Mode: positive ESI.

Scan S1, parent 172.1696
# 10-100%
60.0451 [C2H6NO+ (C8H16 lost)] / 116.1072 [C6H14NO+ (C4H8 lost)] / 130.1592 [C8H20N+ (C2H2O lost)] / 148.9771 / 149.9405 / 172.1696 [precursor]
# 0-10%
57.0706 [C4H9+ (C6H13NO lost)] / 67.0551 / 71.9298 / 72.0449 [C3H6NO+ (C7H16 lost)] / 74.0970 [C4H12N+ (C6H10O lost)] / 89.0714 / 89.9066 / 89.9404 / 90.0748 / 90.9037 / 107.9507 / 108.9145 / 125.9611 / 130.9332 / 130.9664 / 131.9300 / 148.9439 / 167.9509
Annotation: [M+H]+ of C10H21NO; best candidate, uncertain: N,N-Dibutylacetamide, CCCCN(CCCC)C(C)=O. Likely class: Carboxylic acids and derivatives. (p = 0.66). It comes off at 7.5 min.
Chance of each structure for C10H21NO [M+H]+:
  N,N-Dibutylacetamide, CCCCN(CCCC)C(C)=O, p=0.66
  none of these, p=0.34

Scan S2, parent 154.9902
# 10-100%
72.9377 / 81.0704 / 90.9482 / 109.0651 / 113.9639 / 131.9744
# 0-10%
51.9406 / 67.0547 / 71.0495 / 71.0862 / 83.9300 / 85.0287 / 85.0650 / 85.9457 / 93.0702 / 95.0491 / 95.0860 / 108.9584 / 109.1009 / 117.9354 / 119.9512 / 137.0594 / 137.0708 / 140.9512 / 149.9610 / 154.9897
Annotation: Likely inorganic or metal-containing ion. (p = 0.80). It comes off at 8.0 min.

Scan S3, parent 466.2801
# 10-100%
57.0706 [C4H9+] / 74.0971 [C4H12N+] / 219.1855
# 0-10%
90.8796 / 208.8529 / 219.1629 / 313.2548 / 355.3694 / 426.8817
Annotation: Best ion formula, uncertain: C25H40NO7+. Another ion of the same compound would help confirm this. (p = 0.64). It comes off at 7.7 min.

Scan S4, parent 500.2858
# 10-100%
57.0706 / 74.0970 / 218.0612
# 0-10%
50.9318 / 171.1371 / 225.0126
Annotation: Small ions: 74.0970 C4H12N+. Ranked ion formulas (unconfirmed): C25H42NO9+ 0.46. It comes off at 7.9 min.

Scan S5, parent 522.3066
# 10-100%
57.0707 [C4H9+] / 74.0971 [C4H12N+] / 217.8129
# 0-10%
194.8704 / 250.2167 / 272.1680 / 303.3368 / 314.9072
Annotation: Best ion formula, uncertain: C28H44NO8+. (p = 0.56). It comes off at 7.9 min.

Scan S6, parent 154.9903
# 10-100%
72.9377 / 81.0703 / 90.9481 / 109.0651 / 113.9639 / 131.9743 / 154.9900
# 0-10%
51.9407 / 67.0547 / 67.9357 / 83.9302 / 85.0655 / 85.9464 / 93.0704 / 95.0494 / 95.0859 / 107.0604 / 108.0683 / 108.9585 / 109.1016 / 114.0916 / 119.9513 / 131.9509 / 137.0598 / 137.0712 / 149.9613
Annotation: Likely inorganic or metal-containing ion. (p = 0.80). It comes off at 7.4 min.

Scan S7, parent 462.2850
# 10-100%
57.0705 [C4H9+] / 74.0970 [C4H12N+] / 219.8024
# 0-10%
101.9109 / 105.0925 / 114.0912 [C6H12NO+] / 143.0847 / 303.3243
Annotation: Best ion formula, uncertain: C26H40NO6+. A better scan would help confirm this. (p = 0.73). It comes off at 7.7 min.

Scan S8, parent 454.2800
# 10-100%
57.0705 [C4H9+] / 74.0970 [C4H12N+] / 217.1630
# 0-10%
303.3373
Annotation: Best ion formula, uncertain: C24H40NO7+. A better scan would help confirm this. (p = 0.70). It comes off at 8.0 min.

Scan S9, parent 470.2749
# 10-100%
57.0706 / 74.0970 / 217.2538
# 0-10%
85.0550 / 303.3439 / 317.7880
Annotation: Small ions: 74.0970 C4H12N+. Ranked ion formulas (unconfirmed): C24H40NO8+ 0.18. It comes off at 7.6 min.

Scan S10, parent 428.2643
# 10-100%
74.0971 [C4H12N+] / 114.0916 [C6H12NO+] / 165.0912 [C10H13O2+]
# 0-10%
57.0706 / 69.0706 / 81.0708 / 83.0497 [C5H7O+] / 95.0496 [C6H7O+] / 95.0862 [C7H11+] / 97.0652 / 107.0856 / 109.0650 [C7H9O+] / 113.1074 / 115.0754 / 118.0421 / 123.0804 [C8H11O+] / 125.0599 / 133.1015 / 137.0963 / 139.1121 / 140.1068 / 157.0863 / 197.1158 / 197.1648 / 214.0992 / 227.1766 / 228.1602 [C12H22NO3+] / 235.1301
Annotation: Ion formula C22H38NO7+; adduct and structure open. A better scan would help confirm this. (p = 0.95). It comes off at 7.8 min.

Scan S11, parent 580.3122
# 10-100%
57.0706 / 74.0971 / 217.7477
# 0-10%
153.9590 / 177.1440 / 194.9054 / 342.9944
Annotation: Small ions: 74.0971 C4H12N+. Ranked ion formulas (unconfirmed): C30H46NO10+ 0.16. It comes off at 8.0 min.

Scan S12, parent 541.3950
# 10-100%
59.0498 [C3H7O+] / 74.0970 / 117.0914 [C6H13O2+]
# 0-10%
52.0156 / 57.0343 [C3H5O+] / 57.0704 [C4H9+] / 75.1003 / 115.0753 / 157.8173 / 354.0591
Annotation: Likely PPG (9), CC(O)COC(C)COC(C)COC(C)COC(C)COC(C)COC(C)COC(C)COC(C)CO (C27H56O10, [M+H]+). Likely class: Organooxygen compounds. (p = 0.72). It comes off at 7.6 min.
Chance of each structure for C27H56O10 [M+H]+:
  PPG (9), CC(O)COC(C)COC(C)COC(C)COC(C)COC(C)COC(C)COC(C)COC(C)CO, p=0.72
  none of these, p=0.28

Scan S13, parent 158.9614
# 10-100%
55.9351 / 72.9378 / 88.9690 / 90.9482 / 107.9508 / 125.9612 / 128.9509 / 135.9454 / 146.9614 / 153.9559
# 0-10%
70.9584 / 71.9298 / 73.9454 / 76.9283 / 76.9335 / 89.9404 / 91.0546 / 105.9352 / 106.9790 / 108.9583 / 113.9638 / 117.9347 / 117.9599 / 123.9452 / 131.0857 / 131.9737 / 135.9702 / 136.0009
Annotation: Likely inorganic or metal-containing ion. (p = 0.80). It comes off at 7.8 min.

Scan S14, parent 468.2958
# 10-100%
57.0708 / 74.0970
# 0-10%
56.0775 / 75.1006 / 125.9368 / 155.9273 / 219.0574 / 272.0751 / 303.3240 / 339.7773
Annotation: Small ions: 74.0970 C4H12N+. Ranked ion formulas (unconfirmed): C25H42NO7+ 0.23. It comes off at 7.9 min.

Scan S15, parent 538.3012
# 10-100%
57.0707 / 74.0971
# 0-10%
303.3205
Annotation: Small ions: 74.0971 C4H12N+. Ranked ion formulas (unconfirmed): C28H44NO9+ 0.38. It comes off at 7.7 min.

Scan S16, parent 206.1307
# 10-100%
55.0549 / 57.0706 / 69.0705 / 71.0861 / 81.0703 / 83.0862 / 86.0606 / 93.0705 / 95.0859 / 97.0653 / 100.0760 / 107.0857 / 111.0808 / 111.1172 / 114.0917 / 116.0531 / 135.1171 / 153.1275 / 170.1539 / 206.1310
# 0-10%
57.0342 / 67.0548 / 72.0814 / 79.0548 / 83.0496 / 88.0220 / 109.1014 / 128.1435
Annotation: Losses from the precursor: HCl to 170.1539. Small ions: 153.1275 C10H17O+, 135.1171 C10H15+, 128.1435 C8H18N+, 114.0917 C6H12NO+, 111.1172 C8H15+, 111.0808 C7H11O+, 109.1014 C8H13+, 107.0857 C8H11+, 100.0760 C5H10NO+, 97.0653 C6H9O+, 95.0859 C7H11+, 93.0705 C7H9+, 86.0606 C4H8NO+, 83.0862 C6H11+, 83.0496 C5H7O+, 81.0703 C6H9+, 79.0548 C6H7+, 72.0814 C4H10N+, 71.0861 C5H11+, 69.0705 C5H9+, 67.0548 C5H7+. It comes off at 7.9 min.

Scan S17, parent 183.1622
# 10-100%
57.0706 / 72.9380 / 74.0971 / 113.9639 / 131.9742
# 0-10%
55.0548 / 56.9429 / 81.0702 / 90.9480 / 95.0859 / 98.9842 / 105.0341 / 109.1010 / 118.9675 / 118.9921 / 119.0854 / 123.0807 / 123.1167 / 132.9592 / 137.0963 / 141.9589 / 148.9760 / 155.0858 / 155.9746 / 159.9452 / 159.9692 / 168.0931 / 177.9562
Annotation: Small ions: 74.0971 C4H12N+. It comes off at 7.6 min.

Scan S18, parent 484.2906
# 10-100%
57.0705 [C4H9+] / 74.0970 [C4H12N+] / 101.0600 [C5H9O2+] / 218.9088
# 0-10%
87.0298 / 96.0093 / 118.1136 / 134.0694 / 174.1838 / 239.0404 / 303.3414
Annotation: Best ion formula, uncertain: C25H42NO8+. A better scan would help confirm this. (p = 0.71). It comes off at 7.9 min.

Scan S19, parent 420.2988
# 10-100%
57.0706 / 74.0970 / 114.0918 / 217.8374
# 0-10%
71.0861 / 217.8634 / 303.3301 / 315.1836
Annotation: Small ions: 114.0918 C6H12NO+, 74.0970 C4H12N+. It comes off at 7.5 min.

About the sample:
Source given for the study: environmental samples
MS platform: Q Exactive
Study design: Marine dissolved organic matter was solid-phase extracted (PPL) from seawater samples collected during the EXPORTS field campaign, including CTD casts and shipboard incubation experiments.
Material: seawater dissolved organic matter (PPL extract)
Method: LC-MS/MS positive mode, Q Exactive
Setting: CTD cast seawater
Study: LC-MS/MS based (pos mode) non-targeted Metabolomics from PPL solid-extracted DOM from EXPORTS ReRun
